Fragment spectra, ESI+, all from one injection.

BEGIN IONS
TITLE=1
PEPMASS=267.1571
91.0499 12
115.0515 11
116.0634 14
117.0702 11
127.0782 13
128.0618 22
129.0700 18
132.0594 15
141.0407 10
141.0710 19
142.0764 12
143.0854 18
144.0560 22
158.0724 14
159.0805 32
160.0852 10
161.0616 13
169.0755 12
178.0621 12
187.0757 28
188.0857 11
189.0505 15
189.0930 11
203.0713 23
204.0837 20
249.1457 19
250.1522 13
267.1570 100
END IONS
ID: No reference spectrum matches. No confident formula. Mass differences fit H2O to 249.1457. Retention 2.9 min.

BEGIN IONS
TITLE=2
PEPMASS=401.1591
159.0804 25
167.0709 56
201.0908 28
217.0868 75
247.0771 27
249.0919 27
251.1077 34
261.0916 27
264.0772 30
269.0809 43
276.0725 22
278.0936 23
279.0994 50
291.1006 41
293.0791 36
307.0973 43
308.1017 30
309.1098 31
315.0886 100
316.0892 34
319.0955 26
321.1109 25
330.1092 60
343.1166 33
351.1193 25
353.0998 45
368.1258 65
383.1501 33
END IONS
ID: Ion formula C22H25O7+; adduct and structure open. Estimated probability 0.99. Retention 3.1 min.
Peak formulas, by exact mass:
  383.1501 C22H23O6+ (H2O lost)
  368.1258 C21H20O6+•
  353.0998 C20H17O6+ (C2H8O lost)
  343.1166 C19H19O6+ (C3H6O lost)
  330.1092 C18H18O6+•
  321.1109 C20H17O4+ (C2H8O3 lost)
  319.0955 C20H15O4+ (C2H10O3 lost)
  307.0973 C19H15O4+ (C3H10O3 lost)
  291.1006 C19H15O3+
  278.0936 C18H14O3+•
  269.0809 C16H13O4+
  264.0772 C17H12O3+•
  251.1077 C17H15O2+
  249.0919 C17H13O2+
  217.0868 C13H13O3+
  201.0908 C13H13O2+
  167.0709 C9H11O3+
  159.0804 C11H11O+

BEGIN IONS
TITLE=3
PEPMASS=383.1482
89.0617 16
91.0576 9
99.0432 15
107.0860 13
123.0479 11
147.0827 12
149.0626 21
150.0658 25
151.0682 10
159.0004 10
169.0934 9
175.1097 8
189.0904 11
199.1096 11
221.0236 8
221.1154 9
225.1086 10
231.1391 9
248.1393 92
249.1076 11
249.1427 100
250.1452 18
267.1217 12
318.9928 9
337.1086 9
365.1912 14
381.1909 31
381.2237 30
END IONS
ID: Ion formula C22H23O6+; adduct and structure open. This ion alone may not settle the call. Some main peaks are unassigned, so the spectrum may be mixed. Retention 3.1 min.

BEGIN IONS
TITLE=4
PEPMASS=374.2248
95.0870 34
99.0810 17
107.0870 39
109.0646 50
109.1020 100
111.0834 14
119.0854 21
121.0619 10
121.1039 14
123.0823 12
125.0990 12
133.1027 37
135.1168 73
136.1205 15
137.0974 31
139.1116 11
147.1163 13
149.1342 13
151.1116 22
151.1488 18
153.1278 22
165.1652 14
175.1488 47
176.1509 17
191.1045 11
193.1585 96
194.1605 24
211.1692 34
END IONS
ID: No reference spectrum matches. No confident formula. Low-mass fragments fit 153.1278 C10H17O+, 151.1488 C11H19+, 147.1163 C11H15+, 135.1168 C10H15+, 119.0854 C9H11+, 109.1020 C8H13+, 99.0810 C6H11O+. Retention 3.1 min.

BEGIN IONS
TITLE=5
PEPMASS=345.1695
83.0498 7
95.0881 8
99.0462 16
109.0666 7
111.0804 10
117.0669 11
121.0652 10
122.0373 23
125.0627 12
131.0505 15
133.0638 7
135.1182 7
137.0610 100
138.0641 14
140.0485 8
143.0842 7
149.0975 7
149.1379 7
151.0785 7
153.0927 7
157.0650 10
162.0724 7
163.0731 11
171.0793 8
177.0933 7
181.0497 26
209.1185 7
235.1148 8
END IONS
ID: Ion formula C20H25O5+; adduct and structure open. A better scan would help confirm this. Retention 3.2 min.

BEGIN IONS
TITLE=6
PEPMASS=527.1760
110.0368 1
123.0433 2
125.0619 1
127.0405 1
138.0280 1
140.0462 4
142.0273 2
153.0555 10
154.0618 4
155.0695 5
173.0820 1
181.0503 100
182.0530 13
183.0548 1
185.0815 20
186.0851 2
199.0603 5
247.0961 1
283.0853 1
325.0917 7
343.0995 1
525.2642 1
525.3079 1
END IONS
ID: [M+H]+ of C24H30O13; a weak lead is COc1cc(C(=O)OCC2OC(Oc3cc(OC)c(OC)c(OC)c3)C(O)C(O)C2O)cc(OC)c1O or something close to it. Likely class: Tannins. Estimated probability 0.53. Retention 3.3 min.
Peak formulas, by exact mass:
  325.0917 C15H17O8+
  199.0603 C9H11O5+
  185.0815 C9H13O4+
  181.0503 C9H9O4+
  155.0695 C8H11O3+
  153.0555 C8H9O3+
Chance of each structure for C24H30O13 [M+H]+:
  COc1cc(C(=O)OCC2OC(Oc3cc(OC)c(OC)c(OC)c3)C(O)C(O)C2O)cc(OC)c1O, p=0.12
  COc1cc(OC)c(OC2OC(COC(=O)c3cc(OC)c(O)c(OC)c3)C(O)C(O)C2O)c(OC)c1 (in silico), p=0.04
  none of these, p=0.84

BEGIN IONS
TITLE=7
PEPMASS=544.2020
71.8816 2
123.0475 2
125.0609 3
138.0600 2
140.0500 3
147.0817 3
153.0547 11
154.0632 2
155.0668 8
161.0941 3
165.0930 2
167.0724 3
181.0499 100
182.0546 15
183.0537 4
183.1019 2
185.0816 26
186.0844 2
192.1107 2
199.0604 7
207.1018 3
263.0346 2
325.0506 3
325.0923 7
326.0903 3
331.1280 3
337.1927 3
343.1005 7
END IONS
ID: [M+NH4]+ of C24H30O13; a weak lead is COc1cc(C(=O)OCC2OC(Oc3cc(OC)c(OC)c(OC)c3)C(O)C(O)C2O)cc(OC)c1O or something close to it. Likely class: Tannins. Estimated probability 0.53. Retention 3.3 min.
Peak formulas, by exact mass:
  343.1005 C15H19O9+
  325.0923 C15H17O8+
  199.0604 C9H11O5+
  185.0816 C9H13O4+
  181.0499 C9H9O4+
  153.0547 C8H9O3+
Chance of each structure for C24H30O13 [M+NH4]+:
  COc1cc(C(=O)OCC2OC(Oc3cc(OC)c(OC)c(OC)c3)C(O)C(O)C2O)cc(OC)c1O, p=0.38
  none of these, p=0.62

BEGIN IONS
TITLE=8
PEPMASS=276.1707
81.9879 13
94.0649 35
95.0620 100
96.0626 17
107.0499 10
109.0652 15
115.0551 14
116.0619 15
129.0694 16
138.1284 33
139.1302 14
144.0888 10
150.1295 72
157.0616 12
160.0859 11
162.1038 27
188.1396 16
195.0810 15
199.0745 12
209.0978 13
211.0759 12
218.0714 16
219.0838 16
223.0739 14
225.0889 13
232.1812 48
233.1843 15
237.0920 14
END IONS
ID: Best ion formula, uncertain: C15H22N3O2+. Some main peaks are unassigned, so the spectrum may be mixed. Retention 3.3 min.

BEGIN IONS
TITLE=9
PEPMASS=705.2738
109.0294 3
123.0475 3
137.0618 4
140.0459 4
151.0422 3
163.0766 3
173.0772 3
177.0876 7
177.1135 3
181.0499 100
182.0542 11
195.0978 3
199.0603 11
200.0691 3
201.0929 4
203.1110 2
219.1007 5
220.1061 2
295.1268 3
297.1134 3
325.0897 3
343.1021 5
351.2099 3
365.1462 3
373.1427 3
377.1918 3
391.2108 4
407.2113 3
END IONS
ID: Ion C35H45O15+, likely [M+H]+ of C35H44O15; structure open. A better scan would help confirm this. Estimated probability 0.92. Retention 3.5 min.
Peak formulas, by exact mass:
  391.2108 C22H31O6+
  343.1021 C15H19O9+
  219.1007 C13H15O3+
  199.0603 C9H11O5+
  181.0499 C9H9O4+
Chance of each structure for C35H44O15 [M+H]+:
  COc1cc(CC(CO)C(CO)Cc2ccc(OC3OC(COC(=O)c4cc(OC)c(O)c(OC)c4)C(O)C(O)C3O)c(OC)c2)ccc1O (in silico), p=0.14
  none of these, p=0.86

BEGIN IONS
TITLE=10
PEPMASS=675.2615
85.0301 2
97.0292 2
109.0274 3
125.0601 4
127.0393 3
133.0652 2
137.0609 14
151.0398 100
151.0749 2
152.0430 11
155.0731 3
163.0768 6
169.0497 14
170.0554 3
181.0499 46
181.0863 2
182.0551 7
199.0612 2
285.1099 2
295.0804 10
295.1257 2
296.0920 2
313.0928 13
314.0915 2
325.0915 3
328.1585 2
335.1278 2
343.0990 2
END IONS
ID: [M+H]+ of C34H42O14; a weak lead is COc1cc(CC(CO)C(CO)Cc2ccc(OC3OC(COC(=O)c4ccc(O)c(OC)c4)C(O)C(O)C3O)c(OC)c2)ccc1O or something close to it. Estimated probability 0.52. Retention 3.5 min.
Peak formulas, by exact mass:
  313.0928 C14H17O8+
  295.0804 C14H15O7+
  181.0499 C9H9O4+
  169.0497 C8H9O4+
  151.0398 C8H7O3+
  125.0601 C7H9O2+
Chance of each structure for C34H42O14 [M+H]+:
  COc1cc(CC(CO)C(CO)Cc2ccc(OC3OC(COC(=O)c4ccc(O)c(OC)c4)C(O)C(O)C3O)c(OC)c2)ccc1O, p=0.41
  none of these, p=0.59

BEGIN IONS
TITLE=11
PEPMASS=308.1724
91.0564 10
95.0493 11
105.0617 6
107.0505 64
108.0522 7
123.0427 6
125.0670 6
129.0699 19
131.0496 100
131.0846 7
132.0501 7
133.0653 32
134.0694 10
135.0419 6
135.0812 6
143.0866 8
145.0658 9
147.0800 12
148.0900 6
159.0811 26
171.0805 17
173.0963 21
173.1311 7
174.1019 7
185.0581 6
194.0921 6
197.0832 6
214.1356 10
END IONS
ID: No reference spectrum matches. No confident formula. Low-mass fragments fit 143.0866 C11H11+, 135.0812 C9H11O+, 129.0699 C10H9+. Retention 3.6 min.

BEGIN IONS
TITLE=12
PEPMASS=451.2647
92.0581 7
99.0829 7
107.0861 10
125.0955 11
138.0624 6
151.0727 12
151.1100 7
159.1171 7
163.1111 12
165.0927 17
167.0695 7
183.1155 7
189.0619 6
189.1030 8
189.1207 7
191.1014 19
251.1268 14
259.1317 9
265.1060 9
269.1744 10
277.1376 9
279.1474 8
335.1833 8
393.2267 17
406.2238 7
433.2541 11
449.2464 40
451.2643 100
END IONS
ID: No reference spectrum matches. No confident formula. Mass differences fit H2O to 433.2541. Low-mass fragments fit 159.1171 C12H15+, 107.0861 C8H11+. Retention 3.8 min.

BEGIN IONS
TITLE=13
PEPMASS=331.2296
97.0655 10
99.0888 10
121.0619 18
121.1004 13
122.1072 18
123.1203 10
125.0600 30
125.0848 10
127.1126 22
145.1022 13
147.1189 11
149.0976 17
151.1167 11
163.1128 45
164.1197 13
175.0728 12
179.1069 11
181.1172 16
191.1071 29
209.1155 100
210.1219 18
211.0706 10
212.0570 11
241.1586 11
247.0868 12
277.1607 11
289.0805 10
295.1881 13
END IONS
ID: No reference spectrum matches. No confident formula. Low-mass fragments fit 163.1128 C11H15O+, 145.1022 C11H13+, 127.1126 C8H15O+, 97.0655 C6H9O+. Retention 3.8 min.

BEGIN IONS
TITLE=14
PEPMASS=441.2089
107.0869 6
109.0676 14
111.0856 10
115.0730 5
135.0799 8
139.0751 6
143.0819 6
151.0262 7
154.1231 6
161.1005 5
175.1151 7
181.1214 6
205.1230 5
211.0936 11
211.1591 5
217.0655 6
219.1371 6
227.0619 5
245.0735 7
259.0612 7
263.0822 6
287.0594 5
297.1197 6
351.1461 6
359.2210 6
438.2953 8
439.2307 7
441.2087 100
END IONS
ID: Ion formula C20H34NaO9+; adduct and structure open. This ion alone may not settle the call. Retention 4.1 min.

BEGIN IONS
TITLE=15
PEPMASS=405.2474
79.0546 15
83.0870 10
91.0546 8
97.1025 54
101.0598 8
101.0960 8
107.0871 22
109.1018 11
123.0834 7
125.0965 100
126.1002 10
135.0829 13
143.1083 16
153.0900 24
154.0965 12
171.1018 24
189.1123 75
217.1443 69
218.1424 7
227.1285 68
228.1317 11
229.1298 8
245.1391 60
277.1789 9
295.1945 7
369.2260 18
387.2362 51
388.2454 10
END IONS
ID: Best ion formula, uncertain: C20H37O8+. Retention 4.2 min.
Peak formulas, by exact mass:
  387.2362 C20H35O7+ (H2O lost)
  369.2260 C20H33O6+ (2 H2O lost)
  277.1789 C17H25O3+
  245.1391 C12H21O5+
  227.1285 C12H19O4+
  217.1443 C11H21O4+
  189.1123 C9H17O4+
  171.1018 C9H15O3+
  125.0965 C8H13O+
  109.1018 C8H13+
  101.0960 C6H13O+
  101.0598 C5H9O2+
  91.0546 C7H7+
  79.0546 C6H7+

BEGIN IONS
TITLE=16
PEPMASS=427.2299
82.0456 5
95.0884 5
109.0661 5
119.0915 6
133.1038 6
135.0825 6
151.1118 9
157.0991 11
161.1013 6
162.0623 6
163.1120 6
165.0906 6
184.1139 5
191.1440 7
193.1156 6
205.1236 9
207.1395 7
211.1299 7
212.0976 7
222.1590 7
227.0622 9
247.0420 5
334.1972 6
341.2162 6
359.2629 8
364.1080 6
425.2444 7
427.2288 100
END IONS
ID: Ion formula C20H36NaO8+; adduct and structure open. This ion alone may not settle the call. Retention 4.2 min.

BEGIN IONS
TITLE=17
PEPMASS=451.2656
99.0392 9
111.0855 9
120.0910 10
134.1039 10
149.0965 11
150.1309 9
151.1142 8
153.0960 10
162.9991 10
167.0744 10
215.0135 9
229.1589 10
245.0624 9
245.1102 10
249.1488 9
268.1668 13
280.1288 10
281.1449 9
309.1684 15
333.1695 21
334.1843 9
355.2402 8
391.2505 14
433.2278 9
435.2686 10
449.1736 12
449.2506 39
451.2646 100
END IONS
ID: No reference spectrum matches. No confident formula. Low-mass fragments fit 149.0965 C10H13O+. Retention 4.2 min.

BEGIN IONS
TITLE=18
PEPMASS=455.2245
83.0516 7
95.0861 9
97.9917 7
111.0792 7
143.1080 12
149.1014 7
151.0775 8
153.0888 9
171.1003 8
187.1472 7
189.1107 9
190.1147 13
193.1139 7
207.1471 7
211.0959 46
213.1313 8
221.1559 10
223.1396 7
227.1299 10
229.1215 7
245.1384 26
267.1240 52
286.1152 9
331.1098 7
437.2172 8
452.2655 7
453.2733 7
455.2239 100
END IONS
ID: Best ion formula, uncertain: C21H36NaO9+. A better scan would help confirm this. Retention 4.3 min.

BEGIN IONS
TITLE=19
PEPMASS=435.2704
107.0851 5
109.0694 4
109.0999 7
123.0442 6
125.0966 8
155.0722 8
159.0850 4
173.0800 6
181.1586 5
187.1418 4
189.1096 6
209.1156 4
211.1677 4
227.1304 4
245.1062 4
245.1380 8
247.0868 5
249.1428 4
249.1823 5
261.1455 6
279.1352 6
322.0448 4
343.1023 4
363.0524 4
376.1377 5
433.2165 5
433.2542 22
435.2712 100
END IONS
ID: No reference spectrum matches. No confident formula. Low-mass fragments fit 125.0966 C8H13O+, 107.0851 C8H11+. Retention 4.5 min.

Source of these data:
Species: Homo sapiens
Mass spectrometer: maXis
Treatment: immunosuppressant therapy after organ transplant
Side: Left
Extract: methanol 100%
Time: clinic visit
Material: hand skin swab
Method: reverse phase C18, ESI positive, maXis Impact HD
Clinical group: transplant recipients, chronic illness
Title: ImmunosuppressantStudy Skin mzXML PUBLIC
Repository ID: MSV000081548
